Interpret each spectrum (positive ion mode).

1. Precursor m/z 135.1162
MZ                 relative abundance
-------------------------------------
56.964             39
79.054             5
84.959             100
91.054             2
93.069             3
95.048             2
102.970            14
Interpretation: Ion formula probably C10H15+. Another ion of the same compound would help confirm this. Much of the strong signal is not assigned to this ion. Retention 174 s.

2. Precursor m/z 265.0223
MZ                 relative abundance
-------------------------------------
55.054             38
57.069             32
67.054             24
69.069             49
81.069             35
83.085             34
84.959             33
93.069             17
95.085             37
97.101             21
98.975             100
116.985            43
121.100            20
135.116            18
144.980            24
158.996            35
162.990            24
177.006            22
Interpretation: Precursor loses C6H12O6 to 84.959. Small ions: 57.069 C4H9+, 55.054 C4H7+. Retention 175 s.

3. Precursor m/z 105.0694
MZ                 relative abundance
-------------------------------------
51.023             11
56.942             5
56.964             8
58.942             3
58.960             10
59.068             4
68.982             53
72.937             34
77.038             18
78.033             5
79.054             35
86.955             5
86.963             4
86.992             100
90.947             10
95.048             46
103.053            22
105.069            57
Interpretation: Precursor loses C2H4 to 77.038. Assigned ions: 79.054 C6H7+, 77.038 C6H5+, 51.023 C4H3+. Ion formula probably C8H9+. Retention 175 s.

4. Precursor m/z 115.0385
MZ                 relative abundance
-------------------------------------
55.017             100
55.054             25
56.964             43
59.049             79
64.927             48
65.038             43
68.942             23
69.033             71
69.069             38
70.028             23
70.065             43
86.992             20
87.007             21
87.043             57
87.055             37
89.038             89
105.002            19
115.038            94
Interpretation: Precursor loses CO to 87.043, C2H4 to 87.007, CH2O2 to 69.033, C2H4O2 to 55.017. Small ions: 87.043 C4H7O2+, 69.033 C4H5O+, 65.038 C5H5+, 59.049 C3H7O+, 55.017 C3H3O+. Retention 175 s.

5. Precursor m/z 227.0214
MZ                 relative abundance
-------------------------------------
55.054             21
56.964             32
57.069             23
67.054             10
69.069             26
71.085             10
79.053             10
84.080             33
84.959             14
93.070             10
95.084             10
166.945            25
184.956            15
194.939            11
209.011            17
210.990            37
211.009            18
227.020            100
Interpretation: Precursor loses H2O to 209.011. Small ions: 71.085 C5H11+, 69.069 C5H9+, 67.054 C5H7+, 57.069 C4H9+, 55.054 C4H7+. Retention 176 s.

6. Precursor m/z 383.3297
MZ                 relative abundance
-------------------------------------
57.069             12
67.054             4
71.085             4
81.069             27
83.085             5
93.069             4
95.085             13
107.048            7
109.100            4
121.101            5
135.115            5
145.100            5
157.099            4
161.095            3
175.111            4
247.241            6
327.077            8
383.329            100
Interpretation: Assigned ions: 95.085 C7H11+, 81.069 C6H9+. Tentatively 3,5-cholestadien-7-one, CC(C)CCCC(C)C1CCC2C3C(=O)C=C4C=CCCC4(C)C3CCC12C or a related isomer (C27H42O, [M+H]+). Retention 176 s.
Possible structures for C27H42O [M+H]+ (probability): 41% 3,5-cholestadien-7-one, CC(C)CCCC(C)C1CCC2C3C(=O)C=C4C=CCCC4(C)C3CCC12C; 20% CC(C)CCCC(C)C1CCC2C3=CC=C4CC(=O)CCC4(C)C3CCC21C; 6% CC(C)CCCC(C)C1CCC2C3=CC(=O)C4CC=CCC4(C)C3CCC21C; 33% none of these

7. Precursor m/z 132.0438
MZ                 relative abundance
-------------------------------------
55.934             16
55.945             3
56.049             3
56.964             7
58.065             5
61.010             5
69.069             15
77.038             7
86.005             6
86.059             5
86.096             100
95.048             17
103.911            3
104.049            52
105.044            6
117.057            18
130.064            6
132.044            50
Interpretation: Precursor loses CO to 104.049. Ion formula probably C8H6NO+. Another ion of the same compound would help confirm this. Much of the strong signal is not assigned to this ion. Retention 176 s.

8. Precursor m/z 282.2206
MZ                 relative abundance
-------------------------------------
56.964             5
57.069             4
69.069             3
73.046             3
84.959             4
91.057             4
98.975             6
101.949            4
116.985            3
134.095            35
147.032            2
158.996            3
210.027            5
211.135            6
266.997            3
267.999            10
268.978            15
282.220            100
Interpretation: Main product ions: 134.095 C9H12N+, 69.069 C5H9+, 57.069 C4H9+. The ion is C20H28N+. Retention 176 s.

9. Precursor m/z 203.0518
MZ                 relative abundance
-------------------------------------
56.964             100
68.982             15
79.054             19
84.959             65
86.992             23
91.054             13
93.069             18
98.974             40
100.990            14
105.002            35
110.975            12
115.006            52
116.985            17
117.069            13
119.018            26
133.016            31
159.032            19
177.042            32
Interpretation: Small ions: 117.069 C9H9+, 91.054 C7H7+, 79.054 C6H7+. Retention 177 s.

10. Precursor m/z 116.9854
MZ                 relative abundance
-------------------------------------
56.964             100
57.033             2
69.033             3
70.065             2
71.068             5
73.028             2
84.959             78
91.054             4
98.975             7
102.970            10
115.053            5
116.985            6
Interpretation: Likely inorganic or metal-containing ion. Retention 177 s.

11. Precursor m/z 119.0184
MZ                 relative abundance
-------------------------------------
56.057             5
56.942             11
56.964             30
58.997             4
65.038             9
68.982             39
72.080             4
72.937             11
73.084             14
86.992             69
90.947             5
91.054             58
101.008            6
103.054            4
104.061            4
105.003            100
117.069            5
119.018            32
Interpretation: Likely magnesium adduct ion: MgC2H7O4+. Retention 177 s.

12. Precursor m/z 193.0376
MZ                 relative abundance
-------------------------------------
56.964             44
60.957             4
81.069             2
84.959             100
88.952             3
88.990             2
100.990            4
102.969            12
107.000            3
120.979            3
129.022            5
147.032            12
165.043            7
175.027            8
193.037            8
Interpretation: Likely calcium adduct ion: CaC5H13O5+. Retention 177 s.

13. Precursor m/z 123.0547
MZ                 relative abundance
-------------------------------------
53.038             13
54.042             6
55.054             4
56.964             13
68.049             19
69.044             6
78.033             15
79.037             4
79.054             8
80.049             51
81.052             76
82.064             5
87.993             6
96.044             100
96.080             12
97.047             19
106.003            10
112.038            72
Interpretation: Precursor loses HCN to 96.044, HNCO to 80.049, CH3NO to 78.033. C6H7N2O+; most likely C6H6N2O as [M+H]+. No structure assigned. Much of the strong signal is not assigned to this ion. Retention 177 s.

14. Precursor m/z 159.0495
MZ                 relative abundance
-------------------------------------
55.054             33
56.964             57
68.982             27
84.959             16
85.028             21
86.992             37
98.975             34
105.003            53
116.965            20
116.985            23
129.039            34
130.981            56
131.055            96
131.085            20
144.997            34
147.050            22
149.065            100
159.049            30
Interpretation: Precursor loses CO to 131.055, CH2O to 129.039. Retention 178 s.

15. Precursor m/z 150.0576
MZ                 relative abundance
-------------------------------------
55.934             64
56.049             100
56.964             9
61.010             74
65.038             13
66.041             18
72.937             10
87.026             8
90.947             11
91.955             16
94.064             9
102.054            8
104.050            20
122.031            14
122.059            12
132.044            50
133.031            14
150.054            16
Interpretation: Precursor loses NH3 to 133.031. Assigned ions: 133.031 C5H9O2S+, 61.010 C2H5S+, 56.049 C3H6N+. Likely Methionine, CSCCC(N)C(=O)O (C5H11NO2S, [M+H]+). Retention 178 s.

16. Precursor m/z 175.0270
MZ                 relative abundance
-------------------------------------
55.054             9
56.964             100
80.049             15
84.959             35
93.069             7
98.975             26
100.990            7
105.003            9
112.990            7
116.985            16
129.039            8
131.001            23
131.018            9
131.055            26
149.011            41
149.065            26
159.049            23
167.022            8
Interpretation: Likely magnesium adduct ion: MgC5H11O3S+. Retention 178 s.

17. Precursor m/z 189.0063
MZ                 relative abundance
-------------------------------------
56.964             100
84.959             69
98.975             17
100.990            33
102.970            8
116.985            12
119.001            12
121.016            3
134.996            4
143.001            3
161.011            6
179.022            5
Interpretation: Likely calcium adduct ion: CaC5H9O5+. Retention 178 s.

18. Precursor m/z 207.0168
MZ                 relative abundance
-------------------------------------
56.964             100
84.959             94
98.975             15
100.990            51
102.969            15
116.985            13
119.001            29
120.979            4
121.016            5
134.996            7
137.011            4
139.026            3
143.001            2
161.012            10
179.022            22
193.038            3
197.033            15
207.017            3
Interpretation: Likely calcium adduct ion: CaC5H11O6+. Retention 178 s.

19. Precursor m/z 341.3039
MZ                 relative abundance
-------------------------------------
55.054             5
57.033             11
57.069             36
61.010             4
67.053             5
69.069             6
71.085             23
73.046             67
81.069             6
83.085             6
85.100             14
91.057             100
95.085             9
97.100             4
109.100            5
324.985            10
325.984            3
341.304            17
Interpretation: The ion is C21H41O3+. A better scan would help confirm this. Much of the strong signal is not assigned to this ion. Retention 178 s.

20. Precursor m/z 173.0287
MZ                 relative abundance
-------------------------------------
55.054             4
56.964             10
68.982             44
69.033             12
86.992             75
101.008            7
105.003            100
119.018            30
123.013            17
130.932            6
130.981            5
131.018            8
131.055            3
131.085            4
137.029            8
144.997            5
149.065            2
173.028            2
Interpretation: Likely magnesium adduct ion: MgC5H9O5+. Retention 178 s.

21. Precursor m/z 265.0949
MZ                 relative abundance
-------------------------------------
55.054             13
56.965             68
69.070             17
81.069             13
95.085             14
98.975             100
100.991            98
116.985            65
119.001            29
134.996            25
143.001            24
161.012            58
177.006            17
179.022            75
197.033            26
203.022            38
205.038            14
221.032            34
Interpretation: Likely calcium adduct ion: CaC9H21O6+. Retention 178 s.

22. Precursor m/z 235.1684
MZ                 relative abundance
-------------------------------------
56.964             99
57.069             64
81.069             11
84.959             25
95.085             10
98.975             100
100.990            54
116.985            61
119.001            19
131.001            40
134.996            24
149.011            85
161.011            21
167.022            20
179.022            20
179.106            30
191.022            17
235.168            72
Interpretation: Precursor loses C4H8 to 179.106. Fragment formulas: 179.106 C11H15O2+, 95.085 C7H11+, 81.069 C6H9+, 57.069 C4H9+. C15H23O2+; most likely C15H22O2 as [M+H]+. No structure assigned. Much of the strong signal is not assigned to this ion. Retention 179 s.

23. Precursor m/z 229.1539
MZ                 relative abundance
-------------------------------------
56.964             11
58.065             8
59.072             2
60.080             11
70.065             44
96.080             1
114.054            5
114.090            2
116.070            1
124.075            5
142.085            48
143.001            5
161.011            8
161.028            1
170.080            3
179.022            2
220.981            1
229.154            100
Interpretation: Fragments: 142.085 C7H12NO2+, 70.065 C4H8N+, 60.080 C3H10N+, 58.065 C3H8N+. [M]+ of C11H21N2O3; best candidate, uncertain: Tmap, CC(C(=O)N1CCCC1C(=O)[O-])[N+](C)(C)C. Retention 179 s.
Possible structures for C11H20N2O3 [M]+ (probability): 68% Tmap, CC(C(=O)N1CCCC1C(=O)[O-])[N+](C)(C)C; 32% none of these

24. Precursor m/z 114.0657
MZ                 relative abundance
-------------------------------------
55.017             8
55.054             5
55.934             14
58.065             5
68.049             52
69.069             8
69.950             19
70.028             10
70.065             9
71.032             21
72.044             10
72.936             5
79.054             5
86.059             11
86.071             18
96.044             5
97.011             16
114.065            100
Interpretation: Precursor loses CO to 86.071. Peaks explained: 86.071 C3H8N3+, 72.044 C3H6NO+. C4H8N3O+; most likely C4H7N3O as [M+H]+. No structure assigned. Retention 179 s.

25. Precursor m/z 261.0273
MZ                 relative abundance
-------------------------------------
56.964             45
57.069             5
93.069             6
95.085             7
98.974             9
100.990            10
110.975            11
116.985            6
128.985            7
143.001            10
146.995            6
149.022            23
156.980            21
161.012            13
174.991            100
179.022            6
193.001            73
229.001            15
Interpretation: Likely calcium adduct ion: CaC8H13O7+. Retention 180 s.

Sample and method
Organism or sample type: Homo sapiens
MS platform: Orbitrap Fusion Lumos
This injection: extract: cold ethanol protein precipitation; material: plasma (NIST SRM 1950); method: C18 HSS T3, positive mode
Project: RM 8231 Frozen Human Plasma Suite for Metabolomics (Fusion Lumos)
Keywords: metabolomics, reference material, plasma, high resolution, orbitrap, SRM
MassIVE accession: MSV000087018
